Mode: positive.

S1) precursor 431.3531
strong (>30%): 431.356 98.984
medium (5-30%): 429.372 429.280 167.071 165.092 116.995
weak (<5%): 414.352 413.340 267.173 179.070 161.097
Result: Ion formula probably C28H47O3+. A better scan would help confirm this. Some main peaks are unassigned, so the spectrum may be mixed. RT = 9.2 min

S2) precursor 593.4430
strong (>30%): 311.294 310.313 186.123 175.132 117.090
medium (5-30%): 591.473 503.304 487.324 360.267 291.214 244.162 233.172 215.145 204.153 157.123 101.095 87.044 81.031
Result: Small ions: 87.044 C4H7O2+. No formula scored well. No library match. RT = 9.2 min

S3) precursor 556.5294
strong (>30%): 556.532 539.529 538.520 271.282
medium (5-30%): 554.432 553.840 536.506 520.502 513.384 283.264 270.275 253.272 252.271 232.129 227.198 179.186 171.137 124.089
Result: Ion formula probably C34H70NO4+. RT = 9.2 min

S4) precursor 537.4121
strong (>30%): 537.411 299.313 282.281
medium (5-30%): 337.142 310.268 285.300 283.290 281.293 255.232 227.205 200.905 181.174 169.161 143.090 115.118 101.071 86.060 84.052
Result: Ion formula probably C30H58NaO6+. This ion alone may not settle the call. Some main peaks are unassigned, so the spectrum may be mixed. RT = 9.3 min

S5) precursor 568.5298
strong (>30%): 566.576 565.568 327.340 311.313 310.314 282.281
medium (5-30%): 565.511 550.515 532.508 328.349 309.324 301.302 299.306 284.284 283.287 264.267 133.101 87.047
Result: Ion formula probably C35H70NO4+. Some main peaks are unassigned, so the spectrum may be mixed. RT = 9.4 min

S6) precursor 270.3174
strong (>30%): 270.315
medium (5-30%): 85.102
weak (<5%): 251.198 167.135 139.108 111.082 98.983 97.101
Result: Composition C18H40N+; not identified further. A better scan would help confirm this. RT = 9.5 min

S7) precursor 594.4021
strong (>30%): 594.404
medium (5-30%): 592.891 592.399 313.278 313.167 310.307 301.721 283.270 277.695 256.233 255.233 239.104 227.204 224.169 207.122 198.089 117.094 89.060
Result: Small ions: 89.060 C4H9O2+. Commonly read as 89.060 (polyethylene glycol unit), though other structures fit. No formula scored well. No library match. RT = 9.5 min

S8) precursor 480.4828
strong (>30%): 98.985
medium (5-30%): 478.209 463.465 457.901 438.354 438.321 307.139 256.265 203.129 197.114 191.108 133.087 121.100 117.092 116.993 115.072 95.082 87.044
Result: Small ions: 121.100 C9H13+, 87.044 C4H7O2+. No formula scored well. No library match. RT = 9.5 min

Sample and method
Species: Homo sapiens
Instrument: maXis impact HD
Run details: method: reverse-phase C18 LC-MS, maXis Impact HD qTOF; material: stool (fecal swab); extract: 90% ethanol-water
Data set: American Gut Phase 1 - Metabolomics
Keywords: human, stool, fecal, metabolome
